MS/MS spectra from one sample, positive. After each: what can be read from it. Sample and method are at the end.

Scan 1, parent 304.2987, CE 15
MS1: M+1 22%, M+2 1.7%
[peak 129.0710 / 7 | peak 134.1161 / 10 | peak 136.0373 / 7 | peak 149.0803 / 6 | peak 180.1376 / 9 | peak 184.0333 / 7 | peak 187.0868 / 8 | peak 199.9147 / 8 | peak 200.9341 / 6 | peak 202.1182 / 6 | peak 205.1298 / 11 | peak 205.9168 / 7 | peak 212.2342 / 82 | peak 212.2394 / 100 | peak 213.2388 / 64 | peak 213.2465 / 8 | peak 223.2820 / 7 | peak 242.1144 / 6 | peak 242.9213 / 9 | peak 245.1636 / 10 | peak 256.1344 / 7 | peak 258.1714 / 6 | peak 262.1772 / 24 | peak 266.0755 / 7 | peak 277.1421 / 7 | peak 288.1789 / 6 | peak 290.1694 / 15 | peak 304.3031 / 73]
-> Tentative composition C21H38N+. This scan alone may not settle the call. Much of the strong signal is not assigned to this ion. It comes off at 902 s.

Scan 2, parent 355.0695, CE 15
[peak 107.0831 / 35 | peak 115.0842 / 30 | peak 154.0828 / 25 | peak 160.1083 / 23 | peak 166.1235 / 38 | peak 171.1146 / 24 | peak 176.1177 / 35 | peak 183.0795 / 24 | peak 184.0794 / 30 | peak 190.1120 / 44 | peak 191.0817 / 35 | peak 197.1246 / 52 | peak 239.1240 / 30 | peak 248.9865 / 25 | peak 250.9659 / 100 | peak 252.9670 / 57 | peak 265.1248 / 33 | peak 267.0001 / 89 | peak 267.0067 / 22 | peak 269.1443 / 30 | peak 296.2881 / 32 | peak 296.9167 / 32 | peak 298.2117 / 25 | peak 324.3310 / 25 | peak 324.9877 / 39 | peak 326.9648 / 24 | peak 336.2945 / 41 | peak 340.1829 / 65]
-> No confident match or formula. The spectrum may be mixed. It comes off at 884 s.

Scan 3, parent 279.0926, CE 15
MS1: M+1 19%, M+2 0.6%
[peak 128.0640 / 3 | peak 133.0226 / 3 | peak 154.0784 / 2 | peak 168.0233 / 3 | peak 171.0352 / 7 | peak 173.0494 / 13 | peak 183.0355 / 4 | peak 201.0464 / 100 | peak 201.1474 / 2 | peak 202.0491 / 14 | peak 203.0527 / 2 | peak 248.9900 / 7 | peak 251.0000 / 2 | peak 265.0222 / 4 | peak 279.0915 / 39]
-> Mass differences fit C6H6 to 201.0464. [M+H]+ of C18H15OP; best candidate, uncertain: Triphenylphosphine oxide, O=P(c1ccccc1)(c1ccccc1)c1ccccc1. Class: Benzene and substituted derivatives. This scan alone may not settle the call. It comes off at 907 s.
Possible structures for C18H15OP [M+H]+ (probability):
Triphenylphosphine oxide, O=P(c1ccccc1)(c1ccccc1)c1ccccc1 0.54
5-phenyl-8,9-dihydrobenzo[b]phosphindole 5-oxide, O=P1(c2ccccc2)C2=C(CCC=C2)c2ccccc21 0.06
2-diphenylphosphanylphenol, Oc1ccccc1P(c1ccccc1)c1ccccc1 0.05
none of these 0.35

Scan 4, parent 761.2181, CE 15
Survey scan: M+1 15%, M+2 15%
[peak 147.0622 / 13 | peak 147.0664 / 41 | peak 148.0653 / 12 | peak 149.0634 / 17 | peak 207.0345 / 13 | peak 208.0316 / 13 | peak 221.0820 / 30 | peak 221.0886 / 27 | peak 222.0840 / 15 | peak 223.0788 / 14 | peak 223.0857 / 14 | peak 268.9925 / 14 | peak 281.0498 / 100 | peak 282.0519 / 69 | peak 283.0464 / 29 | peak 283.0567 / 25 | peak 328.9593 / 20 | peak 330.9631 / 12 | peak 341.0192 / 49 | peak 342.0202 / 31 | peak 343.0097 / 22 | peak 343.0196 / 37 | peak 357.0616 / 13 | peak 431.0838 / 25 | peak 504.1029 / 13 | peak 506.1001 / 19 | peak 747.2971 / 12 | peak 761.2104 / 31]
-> Likely siloxane background ion. It comes off at 898 s.

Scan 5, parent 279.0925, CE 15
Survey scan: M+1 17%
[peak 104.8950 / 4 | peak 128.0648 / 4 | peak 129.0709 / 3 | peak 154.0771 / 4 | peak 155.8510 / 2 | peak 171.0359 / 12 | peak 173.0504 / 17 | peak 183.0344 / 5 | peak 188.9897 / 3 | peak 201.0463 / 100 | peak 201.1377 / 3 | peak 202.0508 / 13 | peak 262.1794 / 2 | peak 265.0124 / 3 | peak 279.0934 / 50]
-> Mass differences fit C6H6 to 201.0463. Tentative composition C18H16OP+. This spectrum alone may not be enough to confirm it. It comes off at 890 s.

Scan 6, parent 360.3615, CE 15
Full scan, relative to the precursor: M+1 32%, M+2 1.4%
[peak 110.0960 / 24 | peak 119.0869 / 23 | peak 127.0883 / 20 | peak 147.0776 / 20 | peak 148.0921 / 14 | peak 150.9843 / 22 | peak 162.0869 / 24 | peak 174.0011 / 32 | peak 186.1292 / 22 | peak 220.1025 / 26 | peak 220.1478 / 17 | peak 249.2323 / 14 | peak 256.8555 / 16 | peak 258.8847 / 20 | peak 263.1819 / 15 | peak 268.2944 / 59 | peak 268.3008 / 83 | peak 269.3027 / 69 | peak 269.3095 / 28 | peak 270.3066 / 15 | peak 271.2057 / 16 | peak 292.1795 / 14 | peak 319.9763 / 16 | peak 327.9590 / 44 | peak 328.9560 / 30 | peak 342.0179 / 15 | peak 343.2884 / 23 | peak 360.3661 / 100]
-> Tentative composition C25H46N+. Much of the strong signal is not assigned to this ion. It comes off at 912 s.

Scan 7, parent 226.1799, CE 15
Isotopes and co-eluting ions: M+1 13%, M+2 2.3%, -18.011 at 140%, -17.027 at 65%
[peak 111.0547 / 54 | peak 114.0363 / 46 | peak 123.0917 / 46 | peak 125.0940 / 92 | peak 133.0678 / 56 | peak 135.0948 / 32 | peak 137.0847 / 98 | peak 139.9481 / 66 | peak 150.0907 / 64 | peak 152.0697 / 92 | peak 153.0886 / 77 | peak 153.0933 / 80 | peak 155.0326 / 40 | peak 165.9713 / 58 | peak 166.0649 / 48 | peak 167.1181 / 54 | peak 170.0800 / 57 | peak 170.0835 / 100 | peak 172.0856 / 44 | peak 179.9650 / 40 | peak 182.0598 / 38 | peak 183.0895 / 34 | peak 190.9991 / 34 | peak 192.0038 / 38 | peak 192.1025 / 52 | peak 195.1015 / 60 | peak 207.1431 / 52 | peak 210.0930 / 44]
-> Tentative composition C13H24NO2+. Much of the strong signal is not assigned to this ion. It comes off at 899 s.

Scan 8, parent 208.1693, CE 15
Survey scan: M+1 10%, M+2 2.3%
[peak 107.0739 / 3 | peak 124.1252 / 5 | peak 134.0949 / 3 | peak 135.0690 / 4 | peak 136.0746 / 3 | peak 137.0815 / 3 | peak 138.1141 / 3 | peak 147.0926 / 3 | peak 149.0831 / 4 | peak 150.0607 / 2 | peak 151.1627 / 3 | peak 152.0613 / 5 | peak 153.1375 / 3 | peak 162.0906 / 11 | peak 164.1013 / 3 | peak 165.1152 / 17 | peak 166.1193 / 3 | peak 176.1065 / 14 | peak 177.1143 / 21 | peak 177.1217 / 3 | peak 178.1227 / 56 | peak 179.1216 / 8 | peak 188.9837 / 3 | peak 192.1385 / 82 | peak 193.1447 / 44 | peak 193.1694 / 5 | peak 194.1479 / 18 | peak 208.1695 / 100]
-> Ion C13H22NO+, likely [M+H]+ of C13H21NO; structure open. This scan alone may not settle the call. It comes off at 907 s.
Possible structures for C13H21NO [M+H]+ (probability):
CC(C)(C)c1cccc(C(C)(C)CO)n1 (in silico) 0.04
2,6-ditert-butyl-1H-pyridin-4-one, CC(C)(C)c1cc(=O)cc(C(C)(C)C)[nH]1 0.03
3,6-ditert-butyl-1H-pyridin-2-one, CC(C)(C)c1ccc(C(C)(C)C)c(=O)[nH]1 0.03
none of these 0.90

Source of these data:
Acquired on: Waters SYNAPT G2-S
